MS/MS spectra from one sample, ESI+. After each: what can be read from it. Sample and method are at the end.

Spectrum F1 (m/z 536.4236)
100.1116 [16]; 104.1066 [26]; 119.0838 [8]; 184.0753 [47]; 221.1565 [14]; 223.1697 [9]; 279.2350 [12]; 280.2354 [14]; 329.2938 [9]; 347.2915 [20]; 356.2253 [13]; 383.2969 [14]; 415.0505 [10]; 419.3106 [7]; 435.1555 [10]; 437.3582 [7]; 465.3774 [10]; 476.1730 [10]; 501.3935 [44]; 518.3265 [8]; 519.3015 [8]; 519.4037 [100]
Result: By mass alone: 104.1066 C5H14NO+, 100.1116 C6H14N+. No formula scored well. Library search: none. Retention 2.2 min.

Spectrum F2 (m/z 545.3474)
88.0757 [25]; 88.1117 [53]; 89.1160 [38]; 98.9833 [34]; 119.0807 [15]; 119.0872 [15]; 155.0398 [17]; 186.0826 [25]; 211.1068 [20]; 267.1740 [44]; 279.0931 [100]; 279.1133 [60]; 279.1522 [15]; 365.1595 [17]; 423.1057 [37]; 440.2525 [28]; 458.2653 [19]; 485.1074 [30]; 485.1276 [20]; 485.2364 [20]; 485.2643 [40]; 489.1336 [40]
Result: By mass alone: 88.1117 C5H14N+, 88.0757 C4H10NO+. No formula scored well. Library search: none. Retention 1.0 min.

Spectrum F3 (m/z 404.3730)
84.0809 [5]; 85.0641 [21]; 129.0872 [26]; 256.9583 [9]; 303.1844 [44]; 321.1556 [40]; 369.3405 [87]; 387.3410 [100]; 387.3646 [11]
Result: Best ion formula, uncertain: C23H50NO4+. Another ion of the same compound would help confirm this. Retention 4.1 min.

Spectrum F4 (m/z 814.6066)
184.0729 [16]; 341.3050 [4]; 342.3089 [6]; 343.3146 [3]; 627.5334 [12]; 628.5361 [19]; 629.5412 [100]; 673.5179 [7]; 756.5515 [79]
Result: Best ion formula, uncertain: C44H85N3O8P+. Another ion of the same compound would help confirm this. Confidence 0.52. Retention 5.9 min.
Peaks: 756.5515: C42H79NO8P+ loss of C2H6N2; 673.5179: C38H74O7P+ loss of C6H11N3O; 341.3050: C21H41O3+; 184.0729: C5H15NO4P+

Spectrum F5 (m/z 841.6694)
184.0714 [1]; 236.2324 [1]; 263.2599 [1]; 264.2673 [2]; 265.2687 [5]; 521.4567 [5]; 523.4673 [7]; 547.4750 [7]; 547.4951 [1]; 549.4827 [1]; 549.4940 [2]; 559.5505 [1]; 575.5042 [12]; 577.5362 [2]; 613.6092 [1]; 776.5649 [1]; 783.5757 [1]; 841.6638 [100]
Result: Best ion formula, uncertain: C51H94KO6+. Retention 10.1 min.
Peaks: 841.6638: precursor; 575.5042: C37H67O4+; 549.4827: C37H66K+; 547.4951: C32H67O6+; 547.4750: C35H63O4+; 521.4567: C33H61O4+

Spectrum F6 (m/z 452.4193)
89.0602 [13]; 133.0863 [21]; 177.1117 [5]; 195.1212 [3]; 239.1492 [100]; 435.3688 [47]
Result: By mass alone: 133.0863 C6H13O3+, 89.0602 C4H9O2+. No formula scored well. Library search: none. Retention 2.5 min.

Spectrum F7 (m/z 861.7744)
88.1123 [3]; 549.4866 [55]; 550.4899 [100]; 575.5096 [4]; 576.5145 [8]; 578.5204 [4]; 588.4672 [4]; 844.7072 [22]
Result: Best ion formula, uncertain: C54H102NO6+. The selected precursor is its M+1 isotope peak. Retention 9.6 min.

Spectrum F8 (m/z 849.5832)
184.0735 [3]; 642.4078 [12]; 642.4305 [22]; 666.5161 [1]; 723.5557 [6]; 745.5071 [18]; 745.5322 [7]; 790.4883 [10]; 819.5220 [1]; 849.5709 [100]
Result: Best ion formula, uncertain: C46H84NNaO9P+. The selected precursor is its M+1 isotope peak. Retention 5.2 min.

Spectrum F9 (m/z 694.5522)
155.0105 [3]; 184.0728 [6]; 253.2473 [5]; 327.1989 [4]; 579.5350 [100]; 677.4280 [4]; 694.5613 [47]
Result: Tentative formulas, best first: C41H77NO5P+ (score 0.15, explains 77%). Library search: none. Retention 6.3 min.

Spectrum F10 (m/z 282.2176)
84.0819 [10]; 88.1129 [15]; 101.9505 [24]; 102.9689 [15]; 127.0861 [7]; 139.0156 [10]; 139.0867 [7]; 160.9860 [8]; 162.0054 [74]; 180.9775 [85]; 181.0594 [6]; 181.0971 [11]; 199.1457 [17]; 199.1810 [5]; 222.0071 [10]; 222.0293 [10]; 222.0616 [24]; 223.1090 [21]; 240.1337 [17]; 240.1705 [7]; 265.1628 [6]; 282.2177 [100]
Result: By mass alone: 139.0867 C7H11N2O+, 88.1129 C5H14N+. No formula scored well. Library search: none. Retention 16.5 min.

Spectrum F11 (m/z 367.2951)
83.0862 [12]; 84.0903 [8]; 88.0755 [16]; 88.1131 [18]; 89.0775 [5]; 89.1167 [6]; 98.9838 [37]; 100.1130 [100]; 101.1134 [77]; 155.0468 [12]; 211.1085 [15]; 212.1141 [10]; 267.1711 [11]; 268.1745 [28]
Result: By mass alone: 88.0755 C4H10NO+, 83.0862 C6H11+. No formula scored well. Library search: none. Retention 1.1 min.

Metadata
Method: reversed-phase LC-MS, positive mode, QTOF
Run type: pooled QC
Project: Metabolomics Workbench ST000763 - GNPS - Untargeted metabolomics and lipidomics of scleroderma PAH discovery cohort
